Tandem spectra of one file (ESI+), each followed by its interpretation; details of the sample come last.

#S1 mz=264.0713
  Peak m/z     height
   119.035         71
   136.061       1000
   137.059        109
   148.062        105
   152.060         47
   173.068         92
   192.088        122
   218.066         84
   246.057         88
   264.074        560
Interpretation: Unassigned. Retention 0.7 min.

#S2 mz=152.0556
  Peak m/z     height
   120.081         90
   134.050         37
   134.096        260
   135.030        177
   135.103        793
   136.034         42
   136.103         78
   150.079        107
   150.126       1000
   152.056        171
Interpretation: Ion formula C5H6N5O+; adduct and structure open. This scan alone may not settle the call. Some main peaks are unassigned, so the spectrum may be mixed. Retention 0.7 min.

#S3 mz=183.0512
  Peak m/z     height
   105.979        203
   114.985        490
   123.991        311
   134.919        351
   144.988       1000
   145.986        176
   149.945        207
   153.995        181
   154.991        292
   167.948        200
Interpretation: Likely calcium adduct ion: CaC8H15S+. Estimated probability 0.58. Retention 0.8 min.

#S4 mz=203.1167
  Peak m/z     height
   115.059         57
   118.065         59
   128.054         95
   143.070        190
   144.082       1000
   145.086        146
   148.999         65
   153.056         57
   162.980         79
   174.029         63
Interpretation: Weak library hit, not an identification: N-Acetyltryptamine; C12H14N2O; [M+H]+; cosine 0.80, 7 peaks. Tentative formulas, best first: C12H15N2O+ (42% of fragment height). The first would be C12H14N2O as [M+H]+. Under C12H15N2O+: main product ions: 144.082 C10H10N+, 118.065 C8H8N+. Retention 3.9 min.

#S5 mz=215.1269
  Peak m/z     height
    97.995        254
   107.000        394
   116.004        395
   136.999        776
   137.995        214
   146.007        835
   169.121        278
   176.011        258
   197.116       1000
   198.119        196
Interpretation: Ion formula probably C11H19O4+. Some main peaks are unassigned, so the spectrum may be mixed. Retention 3.9 min.

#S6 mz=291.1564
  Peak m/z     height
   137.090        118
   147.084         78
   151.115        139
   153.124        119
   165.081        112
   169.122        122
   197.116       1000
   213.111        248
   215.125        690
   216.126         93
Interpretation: Mass differences fit C6H6 to 213.111. Retention 4.0 min.

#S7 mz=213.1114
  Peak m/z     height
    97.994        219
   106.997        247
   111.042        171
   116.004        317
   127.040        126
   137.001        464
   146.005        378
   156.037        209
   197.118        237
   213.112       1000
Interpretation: Ion formula probably C11H17O4+. This spectrum alone may not be enough to confirm it. Some main peaks are unassigned, so the spectrum may be mixed. Retention 4.2 min.

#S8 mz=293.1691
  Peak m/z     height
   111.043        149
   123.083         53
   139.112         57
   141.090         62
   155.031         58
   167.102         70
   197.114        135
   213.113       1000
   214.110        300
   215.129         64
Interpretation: Tentative formulas, best first: C12H25N2O6+ (69% of fragment height). Retention 4.2 min.

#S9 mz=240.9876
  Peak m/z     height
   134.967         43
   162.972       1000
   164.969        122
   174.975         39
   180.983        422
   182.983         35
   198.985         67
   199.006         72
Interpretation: Reads as inorganic or metal-containing ion. Estimated probability 0.80. Retention 10.7 min.

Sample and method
Organism listed for the study: Fungi
MS platform: maXis
Study design: A collection of fungal isolates from varied environments profiled by LC-MS on a maXis instrument for the GNPS platform.
Method: maXis
Title: Fungi Collection
Accession: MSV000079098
